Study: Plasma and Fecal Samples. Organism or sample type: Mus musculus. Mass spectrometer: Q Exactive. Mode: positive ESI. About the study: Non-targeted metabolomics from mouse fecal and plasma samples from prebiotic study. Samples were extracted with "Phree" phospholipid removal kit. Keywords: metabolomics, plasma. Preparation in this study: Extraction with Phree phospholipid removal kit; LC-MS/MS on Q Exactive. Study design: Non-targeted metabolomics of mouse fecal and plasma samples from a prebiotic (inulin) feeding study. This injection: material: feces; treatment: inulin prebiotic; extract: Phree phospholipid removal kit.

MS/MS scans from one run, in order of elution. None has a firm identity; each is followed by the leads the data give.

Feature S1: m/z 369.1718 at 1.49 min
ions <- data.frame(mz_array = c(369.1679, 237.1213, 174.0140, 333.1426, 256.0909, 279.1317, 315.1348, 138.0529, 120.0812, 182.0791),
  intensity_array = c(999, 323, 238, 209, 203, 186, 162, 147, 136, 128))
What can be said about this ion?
Low-mass fragments fit 120.0812 C8H10N+. No confident formula. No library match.

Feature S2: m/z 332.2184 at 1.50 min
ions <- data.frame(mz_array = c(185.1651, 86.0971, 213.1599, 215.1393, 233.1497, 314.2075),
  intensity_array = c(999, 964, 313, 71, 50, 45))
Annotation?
Tentatively Leu-Val-Thr, CC(C)CC(N)C(=O)NC(C(=O)NC(C(=O)O)C(C)O)C(C)C or a related isomer (C15H29N3O5, [M+H]+). Estimated probability 0.50.
Possible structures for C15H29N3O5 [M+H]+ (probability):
- Leu-Val-Thr, CC(C)CC(N)C(=O)NC(C(=O)NC(C(=O)O)C(C)O)C(C)C: 0.09
- Val-Leu-Thr, CC(C)CC(NC(=O)C(N)C(C)C)C(=O)NC(C(=O)O)C(C)O: 0.05
- Ile-Val-Thr, CCC(C)C(N)C(=O)NC(C(=O)NC(C(=O)O)C(C)O)C(C)C: 0.04
- something else: 0.82
Peak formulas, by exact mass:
- 86.0971 = C5H12N+
- 185.1651 = C10H21N2O+
- 213.1599 = C11H21N2O2+
- 215.1393 = C10H19N2O3+
- 233.1497 = C10H21N2O4+
- 314.2075 = C15H28N3O4+

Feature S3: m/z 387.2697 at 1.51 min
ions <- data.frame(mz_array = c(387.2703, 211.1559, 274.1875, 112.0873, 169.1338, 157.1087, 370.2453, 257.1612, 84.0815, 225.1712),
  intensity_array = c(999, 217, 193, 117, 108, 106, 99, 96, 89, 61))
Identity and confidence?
Best ion formula, uncertain: C17H35N6O4+. A better scan would help confirm this. Estimated probability 0.63.
Peak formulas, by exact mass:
- 84.0815 = C5H10N+
- 112.0873 = C5H10N3+
- 157.1087 = C6H13N4O+
- 169.1338 = C9H17N2O+
- 211.1559 = C10H19N4O+
- 225.1712 = C11H21N4O+
- 257.1612 = C11H21N4O3+
- 274.1875 = C11H24N5O3+
- 370.2453 = C17H32N5O4+
- 387.2703 = precursor

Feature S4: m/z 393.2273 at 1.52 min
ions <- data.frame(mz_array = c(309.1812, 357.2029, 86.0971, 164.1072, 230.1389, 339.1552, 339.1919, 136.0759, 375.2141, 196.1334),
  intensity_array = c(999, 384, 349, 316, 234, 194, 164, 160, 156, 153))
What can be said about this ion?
Low-mass fragments fit 86.0971 C5H12N+. No confident formula. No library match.

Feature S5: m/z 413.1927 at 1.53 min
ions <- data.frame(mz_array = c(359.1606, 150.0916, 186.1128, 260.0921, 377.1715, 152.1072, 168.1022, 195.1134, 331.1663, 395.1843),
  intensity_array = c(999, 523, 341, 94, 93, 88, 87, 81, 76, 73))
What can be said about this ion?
Mass differences fit 3 H2O to 359.1606. Candidate ion formulas, none certain: C19H29N2O8+, score 0.55. Top candidate: [M+H]+ of C19H28N2O8. Under C19H29N2O8+: fragment formulas: 395.1843 C19H27N2O7+, 377.1715 C19H25N2O6+, 359.1606 C19H23N2O5+, 331.1663 C18H23N2O4+, 195.1134 C10H15N2O2+, 186.1128 C9H16NO3+, 168.1022 C9H14NO2+, 152.1072 C9H14NO+, 150.0916 C9H12NO+. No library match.

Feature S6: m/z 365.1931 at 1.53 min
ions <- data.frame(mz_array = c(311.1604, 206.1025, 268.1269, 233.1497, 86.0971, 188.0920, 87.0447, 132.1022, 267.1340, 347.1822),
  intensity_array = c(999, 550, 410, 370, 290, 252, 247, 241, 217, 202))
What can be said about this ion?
Mass differences fit H2O to 347.1822. Low-mass fragments fit 87.0447 C4H7O2+, 86.0971 C5H12N+. Candidate ion formulas, none certain: C15H29N2O8+, score 0.50. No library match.

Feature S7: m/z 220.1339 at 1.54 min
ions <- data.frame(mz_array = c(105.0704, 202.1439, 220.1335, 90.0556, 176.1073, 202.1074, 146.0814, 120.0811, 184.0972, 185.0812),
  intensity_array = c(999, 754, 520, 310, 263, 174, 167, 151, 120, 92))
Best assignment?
Ion C13H18NO2+, likely [M+H]+ of C13H17NO2; structure open. A better scan would help confirm this. Estimated probability 0.77.
Peak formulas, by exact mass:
- 90.0556 = C3H8NO2+
- 105.0704 = C8H9+
- 120.0811 = C8H10N+
- 176.1073 = C11H14NO+
- 220.1335 = precursor

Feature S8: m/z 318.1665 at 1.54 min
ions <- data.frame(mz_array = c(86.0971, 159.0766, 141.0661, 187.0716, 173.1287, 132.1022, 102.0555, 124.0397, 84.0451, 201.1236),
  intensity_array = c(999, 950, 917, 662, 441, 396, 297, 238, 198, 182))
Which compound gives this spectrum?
Tentatively Gly-Glu-Leu, CC(C)CC(NC(=O)C(CCC(=O)O)NC(=O)CN)C(=O)O or a related isomer (C13H23N3O6, [M+H]+). Estimated probability 0.51.
Possible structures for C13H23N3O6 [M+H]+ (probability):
- Gly-Glu-Leu, CC(C)CC(NC(=O)C(CCC(=O)O)NC(=O)CN)C(=O)O: 0.33
- Gly-Glu-Ile, CCC(C)C(NC(=O)C(CCC(=O)O)NC(=O)CN)C(=O)O: 0.09
- something else: 0.58
Peak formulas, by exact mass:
- 84.0451 = C4H6NO+
- 86.0971 = C5H12N+
- 102.0555 = C4H8NO2+
- 124.0397 = C6H6NO2+
- 132.1022 = C6H14NO2+
- 141.0661 = C6H9N2O2+
- 159.0766 = C6H11N2O3+
- 173.1287 = C8H17N2O2+
- 187.0716 = C7H11N2O4+
- 201.1236 = C9H17N2O3+

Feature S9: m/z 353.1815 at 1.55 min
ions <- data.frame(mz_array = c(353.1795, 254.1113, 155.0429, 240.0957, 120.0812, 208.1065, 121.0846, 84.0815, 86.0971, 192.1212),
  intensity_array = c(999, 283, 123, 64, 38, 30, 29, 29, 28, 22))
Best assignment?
Low-mass fragments fit 120.0812 C8H10N+, 86.0971 C5H12N+, 84.0815 C5H10N+. No confident formula. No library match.

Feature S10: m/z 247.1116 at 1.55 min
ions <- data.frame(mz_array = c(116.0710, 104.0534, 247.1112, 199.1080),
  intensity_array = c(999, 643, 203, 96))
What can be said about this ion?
Likely Methionylproline, CSCCC(N)C(=O)N1CCCC1C(=O)O or a close isomer (C10H18N2O3S, [M+H]+). Estimated probability 0.78.
Possible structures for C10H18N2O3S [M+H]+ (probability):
- Methionylproline, CSCCC(N)C(=O)N1CCCC1C(=O)O: 0.78
- something else: 0.22
Peak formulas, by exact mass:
- 104.0534 = C4H10NS+
- 116.0710 = C5H10NO2+
- 199.1080 = C9H15N2O3+
- 247.1112 = precursor

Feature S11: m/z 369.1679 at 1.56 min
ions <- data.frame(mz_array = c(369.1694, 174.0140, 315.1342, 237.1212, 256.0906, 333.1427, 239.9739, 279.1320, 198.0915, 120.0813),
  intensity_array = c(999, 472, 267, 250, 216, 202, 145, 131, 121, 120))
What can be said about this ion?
Low-mass fragments fit 120.0813 C8H10N+. No confident formula. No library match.

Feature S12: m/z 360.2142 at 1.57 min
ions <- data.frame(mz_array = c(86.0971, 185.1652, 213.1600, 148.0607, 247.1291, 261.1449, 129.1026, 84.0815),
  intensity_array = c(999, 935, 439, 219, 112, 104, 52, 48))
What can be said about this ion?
Tentatively Ile-Val-Glu, CCC(C)C(N)C(=O)NC(C(=O)NC(CCC(=O)O)C(=O)O)C(C)C or a related isomer (C16H29N3O6, [M+H]+). Likely class: Polypeptides. Estimated probability 0.52.
Possible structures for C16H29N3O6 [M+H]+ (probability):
- Leu-Val-Glu, CC(C)CC(N)C(=O)NC(C(=O)NC(CCC(=O)O)C(=O)O)C(C)C: 0.18
- Ile-Val-Glu, CCC(C)C(N)C(=O)NC(C(=O)NC(CCC(=O)O)C(=O)O)C(C)C: 0.09
- Val-Leu-Glu, CC(C)CC(NC(=O)C(N)C(C)C)C(=O)NC(CCC(=O)O)C(=O)O: 0.04
- something else: 0.69
Peak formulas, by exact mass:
- 84.0815 = C5H10N+
- 86.0971 = C5H12N+
- 129.1026 = C6H13N2O+
- 148.0607 = C5H10NO4+
- 185.1652 = C10H21N2O+
- 213.1600 = C11H21N2O2+
- 247.1291 = C10H19N2O5+
- 261.1449 = C11H21N2O5+

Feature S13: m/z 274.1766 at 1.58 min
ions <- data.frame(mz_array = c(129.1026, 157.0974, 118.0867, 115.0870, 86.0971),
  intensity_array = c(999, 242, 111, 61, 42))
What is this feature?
Tentatively Gly-Val-Val, CC(C)C(NC(=O)C(NC(=O)CN)C(C)C)C(=O)O or a related isomer (C12H23N3O4, [M+H]+). Estimated probability 0.63.
Possible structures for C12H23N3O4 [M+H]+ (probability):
- Gly-Val-Val, CC(C)C(NC(=O)C(NC(=O)CN)C(C)C)C(=O)O: 0.63
- something else: 0.37
Peak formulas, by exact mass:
- 86.0971 = C5H12N+
- 115.0870 = C5H11N2O+
- 118.0867 = C5H12NO2+
- 129.1026 = C6H13N2O+
- 157.0974 = C7H13N2O2+

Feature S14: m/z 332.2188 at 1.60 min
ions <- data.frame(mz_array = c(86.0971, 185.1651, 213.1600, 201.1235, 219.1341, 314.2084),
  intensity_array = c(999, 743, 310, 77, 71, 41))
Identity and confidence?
Tentatively Leu-Val-Thr, CC(C)CC(N)C(=O)NC(C(=O)NC(C(=O)O)C(C)O)C(C)C or a related isomer (C15H29N3O5, [M+H]+). Estimated probability 0.51.
Possible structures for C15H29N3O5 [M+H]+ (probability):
- Leu-Val-Thr, CC(C)CC(N)C(=O)NC(C(=O)NC(C(=O)O)C(C)O)C(C)C: 0.09
- Val-Leu-Thr, CC(C)CC(NC(=O)C(N)C(C)C)C(=O)NC(C(=O)O)C(C)O: 0.05
- Ile-Val-Thr, CCC(C)C(N)C(=O)NC(C(=O)NC(C(=O)O)C(C)O)C(C)C: 0.04
- something else: 0.82
Peak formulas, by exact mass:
- 86.0971 = C5H12N+
- 185.1651 = C10H21N2O+
- 201.1235 = C9H17N2O3+
- 213.1600 = C11H21N2O2+
- 219.1341 = C9H19N2O4+
- 314.2084 = C15H28N3O4+

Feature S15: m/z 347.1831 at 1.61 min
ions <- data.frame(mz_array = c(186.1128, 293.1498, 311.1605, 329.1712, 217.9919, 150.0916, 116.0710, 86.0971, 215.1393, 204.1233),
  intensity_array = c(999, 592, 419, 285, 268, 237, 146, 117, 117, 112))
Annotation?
Ion C15H27N2O7+, likely [M+H]+ of C15H26N2O7; structure open. Likely class: Carboxylic acids and derivatives. Estimated probability 0.74.
Peak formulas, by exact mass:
- 86.0971 = C5H12N+
- 116.0710 = C5H10NO2+
- 150.0916 = C9H12NO+
- 186.1128 = C9H16NO3+
- 204.1233 = C9H18NO4+
- 215.1393 = C10H19N2O3+
- 293.1498 = C15H21N2O4+
- 311.1605 = C15H23N2O5+
- 329.1712 = C15H25N2O6+
